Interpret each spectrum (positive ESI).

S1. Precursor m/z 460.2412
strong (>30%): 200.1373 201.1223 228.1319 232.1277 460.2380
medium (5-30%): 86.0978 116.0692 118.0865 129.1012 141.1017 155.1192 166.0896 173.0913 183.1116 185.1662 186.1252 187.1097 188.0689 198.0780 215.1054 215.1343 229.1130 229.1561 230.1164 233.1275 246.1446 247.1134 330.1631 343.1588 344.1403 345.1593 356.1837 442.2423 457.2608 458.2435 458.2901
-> Low-mass fragments fit 118.0865 C5H12NO2+. Formula: undetermined. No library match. Elutes at 2.4 min.

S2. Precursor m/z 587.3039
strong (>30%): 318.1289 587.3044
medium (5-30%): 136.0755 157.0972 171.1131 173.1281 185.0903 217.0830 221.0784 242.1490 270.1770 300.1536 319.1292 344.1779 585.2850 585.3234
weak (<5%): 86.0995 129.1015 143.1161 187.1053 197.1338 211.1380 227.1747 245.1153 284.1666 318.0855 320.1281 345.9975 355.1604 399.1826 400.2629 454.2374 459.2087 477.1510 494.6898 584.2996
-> Low-mass fragments fit 171.1131 C8H15N2O2+, 157.0972 C7H13N2O2+. Formula: undetermined. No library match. Elutes at 2.5 min.

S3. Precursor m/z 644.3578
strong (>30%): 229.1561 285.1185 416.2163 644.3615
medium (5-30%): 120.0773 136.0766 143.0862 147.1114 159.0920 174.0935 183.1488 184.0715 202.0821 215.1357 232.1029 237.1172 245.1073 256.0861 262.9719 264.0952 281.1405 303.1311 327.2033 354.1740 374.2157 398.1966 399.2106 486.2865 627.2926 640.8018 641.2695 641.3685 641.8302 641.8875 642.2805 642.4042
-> Low-mass fragments fit 159.0920 C10H11N2+, 143.0862 C11H11+. Commonly read as 159.0920 (tryptophan immonium), though other structures fit. Formula: undetermined. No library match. Elutes at 3.0 min.

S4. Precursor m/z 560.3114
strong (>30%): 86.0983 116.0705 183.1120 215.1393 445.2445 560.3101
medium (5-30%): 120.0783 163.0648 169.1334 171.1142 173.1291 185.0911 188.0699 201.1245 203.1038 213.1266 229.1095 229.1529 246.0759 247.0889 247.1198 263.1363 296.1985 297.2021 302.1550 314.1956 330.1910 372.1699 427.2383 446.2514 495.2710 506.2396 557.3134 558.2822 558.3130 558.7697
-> Low-mass fragments fit 173.1291 C8H17N2O2+, 116.0705 C5H10NO2+. Formula: undetermined. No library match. Elutes at 3.1 min.

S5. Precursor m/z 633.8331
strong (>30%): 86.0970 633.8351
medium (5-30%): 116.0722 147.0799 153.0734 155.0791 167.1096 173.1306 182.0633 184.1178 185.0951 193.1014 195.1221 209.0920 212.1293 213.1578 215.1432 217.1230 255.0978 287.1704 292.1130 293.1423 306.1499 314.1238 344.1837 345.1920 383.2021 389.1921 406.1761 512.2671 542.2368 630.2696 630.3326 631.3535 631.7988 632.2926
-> Low-mass fragments fit 86.0970 C5H12N+. Commonly read as 86.0970 (leucine or isoleucine immonium), though other structures fit. Formula: undetermined. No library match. Elutes at 3.1 min.

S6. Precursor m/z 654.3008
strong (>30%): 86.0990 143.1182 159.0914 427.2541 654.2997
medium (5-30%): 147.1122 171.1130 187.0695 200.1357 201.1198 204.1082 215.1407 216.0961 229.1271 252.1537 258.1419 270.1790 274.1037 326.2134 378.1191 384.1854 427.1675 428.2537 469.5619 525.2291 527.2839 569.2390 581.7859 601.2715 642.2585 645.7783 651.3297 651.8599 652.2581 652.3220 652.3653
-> Low-mass fragments fit 171.1130 C8H15N2O2+, 159.0914 C10H11N2+, 143.1182 C7H15N2O+. Commonly read as 159.0914 (tryptophan immonium), though other structures fit. Formula: undetermined. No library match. Elutes at 3.2 min.

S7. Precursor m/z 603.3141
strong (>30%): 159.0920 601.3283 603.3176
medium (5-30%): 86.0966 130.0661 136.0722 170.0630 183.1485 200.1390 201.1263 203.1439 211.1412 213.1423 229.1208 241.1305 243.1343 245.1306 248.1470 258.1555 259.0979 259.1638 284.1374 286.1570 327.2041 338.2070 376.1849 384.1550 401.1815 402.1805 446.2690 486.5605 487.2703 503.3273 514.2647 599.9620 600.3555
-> Low-mass fragments fit 159.0920 C10H11N2+, 86.0966 C5H12N+. Commonly read as 159.0920 (tryptophan immonium), 86.0966 (leucine or isoleucine immonium), though other structures fit. Formula: undetermined. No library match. Elutes at 3.2 min.

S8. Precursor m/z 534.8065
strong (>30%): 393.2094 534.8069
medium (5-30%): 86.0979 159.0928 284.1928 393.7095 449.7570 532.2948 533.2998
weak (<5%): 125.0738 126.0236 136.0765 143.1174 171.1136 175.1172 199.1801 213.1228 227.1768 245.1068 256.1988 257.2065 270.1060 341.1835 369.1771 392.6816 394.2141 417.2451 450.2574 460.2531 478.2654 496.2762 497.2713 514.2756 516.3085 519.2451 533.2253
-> Low-mass fragments fit 171.1136 C8H15N2O2+, 136.0765 C8H10NO+. Formula: undetermined. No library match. Elutes at 3.2 min.

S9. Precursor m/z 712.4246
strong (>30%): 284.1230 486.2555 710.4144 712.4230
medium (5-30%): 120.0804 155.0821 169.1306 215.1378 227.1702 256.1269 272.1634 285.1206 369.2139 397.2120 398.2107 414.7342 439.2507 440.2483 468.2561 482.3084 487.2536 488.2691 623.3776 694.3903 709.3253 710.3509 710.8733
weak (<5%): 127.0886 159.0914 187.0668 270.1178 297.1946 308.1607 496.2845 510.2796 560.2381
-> Low-mass fragments fit 159.0914 C10H11N2+, 155.0821 C7H11N2O2+, 120.0804 C8H10N+. Formula: undetermined. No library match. Elutes at 3.2 min.

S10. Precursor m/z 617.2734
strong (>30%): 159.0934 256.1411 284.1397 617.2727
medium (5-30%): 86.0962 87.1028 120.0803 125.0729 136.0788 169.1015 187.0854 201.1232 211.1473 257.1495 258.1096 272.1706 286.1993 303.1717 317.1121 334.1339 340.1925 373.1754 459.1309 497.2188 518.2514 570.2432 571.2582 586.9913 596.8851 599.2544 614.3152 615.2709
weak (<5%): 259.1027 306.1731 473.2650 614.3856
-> Low-mass fragments fit 169.1015 C13H13+, 120.0803 C8H10N+, 86.0962 C5H12N+. Commonly read as 120.0803 (phenylalanine immonium), 86.0962 (leucine or isoleucine immonium), though other structures fit. Formula: undetermined. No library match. Elutes at 3.5 min.

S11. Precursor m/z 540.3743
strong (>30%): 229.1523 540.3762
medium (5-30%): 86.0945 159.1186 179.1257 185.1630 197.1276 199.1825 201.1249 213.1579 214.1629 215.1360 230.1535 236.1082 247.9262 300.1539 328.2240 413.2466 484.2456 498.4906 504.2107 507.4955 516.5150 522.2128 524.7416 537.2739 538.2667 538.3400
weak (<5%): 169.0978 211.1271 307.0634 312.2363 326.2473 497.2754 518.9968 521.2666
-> Tentative composition C27H50N5O6+. Elutes at 3.6 min.

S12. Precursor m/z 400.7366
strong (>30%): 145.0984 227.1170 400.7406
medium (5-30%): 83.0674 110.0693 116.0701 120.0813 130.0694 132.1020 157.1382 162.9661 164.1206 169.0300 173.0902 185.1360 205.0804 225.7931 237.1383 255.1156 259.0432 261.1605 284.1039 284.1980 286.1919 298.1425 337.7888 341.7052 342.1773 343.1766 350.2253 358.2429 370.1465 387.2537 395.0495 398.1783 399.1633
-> Low-mass fragments fit 132.1020 C6H14NO2+, 120.0813 C8H10N+. Commonly read as 120.0813 (phenylalanine immonium), though other structures fit. Formula: undetermined. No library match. Elutes at 3.7 min.

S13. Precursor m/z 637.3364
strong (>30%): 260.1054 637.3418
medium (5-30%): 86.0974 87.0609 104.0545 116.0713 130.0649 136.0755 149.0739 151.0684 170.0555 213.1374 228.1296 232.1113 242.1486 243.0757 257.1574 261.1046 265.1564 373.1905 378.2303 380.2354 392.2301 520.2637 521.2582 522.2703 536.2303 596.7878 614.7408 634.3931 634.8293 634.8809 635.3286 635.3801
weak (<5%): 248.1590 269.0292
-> Low-mass fragments fit 130.0649 C9H8N+, 116.0713 C5H10NO2+. Formula: undetermined. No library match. Elutes at 3.7 min.

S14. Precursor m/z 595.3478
strong (>30%): 345.1787 [C14H25N4O6+] 470.2646 [C26H36N3O5+ (loss of C7H11NO)] 595.3483 [precursor]
medium (5-30%): 344.1747 [C19H24N2O4+•] 462.2646 [C29H36NO4+ (loss of C4H11N3O2)] 471.2655 552.2299 553.2396 554.2478 570.2381 572.2557
weak (<5%): 166.0865 [C9H12NO2+] 178.0820 [C5H12N3O4+] 180.1031 [C10H14NO2+] 185.1307 285.1561 [C12H21N4O4+] 286.1636 319.2416 346.1839 472.2856 [C31H38NO3+ (loss of C2H9N3O3)] 480.2769 [C29H38NO5+ (loss of C4H9N3O)] 498.2997 516.2124 534.2162 536.2333 555.2488 556.2477 571.2553 573.2488 574.2592 588.2489 592.3660 592.8715 593.1837 593.2914 593.3292
-> Tentative composition C33H47N4O6+. Class: Tetrapyrroles and derivatives. Estimated probability 0.59. Elutes at 4.2 min.

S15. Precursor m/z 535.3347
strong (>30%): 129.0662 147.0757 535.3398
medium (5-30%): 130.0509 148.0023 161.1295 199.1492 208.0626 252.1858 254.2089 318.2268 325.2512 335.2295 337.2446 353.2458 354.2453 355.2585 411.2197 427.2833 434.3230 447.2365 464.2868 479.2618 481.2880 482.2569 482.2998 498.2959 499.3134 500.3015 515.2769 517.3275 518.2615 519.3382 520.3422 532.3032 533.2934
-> Mass differences fit H2O to 517.3275. Low-mass fragments fit 129.0662 C5H9N2O2+. Formula: undetermined. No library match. Elutes at 4.4 min.

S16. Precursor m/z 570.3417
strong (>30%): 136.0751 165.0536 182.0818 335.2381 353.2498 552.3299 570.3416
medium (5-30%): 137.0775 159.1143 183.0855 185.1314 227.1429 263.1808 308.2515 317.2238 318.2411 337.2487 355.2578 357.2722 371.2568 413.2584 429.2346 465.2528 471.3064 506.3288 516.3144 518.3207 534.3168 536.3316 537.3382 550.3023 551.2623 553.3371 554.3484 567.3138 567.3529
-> Ion C33H48NO7+, likely [M+H]+ of C33H47NO7; structure open. Elutes at 5.1 min.

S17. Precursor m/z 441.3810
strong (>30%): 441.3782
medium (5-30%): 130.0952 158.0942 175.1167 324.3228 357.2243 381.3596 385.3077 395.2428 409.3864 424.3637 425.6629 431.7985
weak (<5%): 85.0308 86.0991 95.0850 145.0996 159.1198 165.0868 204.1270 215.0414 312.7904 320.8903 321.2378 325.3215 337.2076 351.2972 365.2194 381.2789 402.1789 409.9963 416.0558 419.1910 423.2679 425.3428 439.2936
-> Tentative composition C24H49N4O3+. A better scan would help confirm this. Elutes at 8.1 min.

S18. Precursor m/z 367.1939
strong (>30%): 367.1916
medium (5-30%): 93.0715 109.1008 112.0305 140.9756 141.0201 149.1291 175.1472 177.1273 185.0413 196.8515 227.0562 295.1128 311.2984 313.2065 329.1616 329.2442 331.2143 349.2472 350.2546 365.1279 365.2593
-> Low-mass fragments fit 149.1291 C6H17N2O2+, 109.1008 C8H13+. Formula: undetermined. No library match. Elutes at 9.7 min.

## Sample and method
Organism or sample type: Mus musculus
MS platform: maXis
Treatment: high-fat diet
Material: feces
Extract: ethanol-water (9:1)
Health: SI, NASH, obese
Method: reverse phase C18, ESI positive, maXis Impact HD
Antibiotics: none
Time: 11 months
Strain: C57Bl/6
Data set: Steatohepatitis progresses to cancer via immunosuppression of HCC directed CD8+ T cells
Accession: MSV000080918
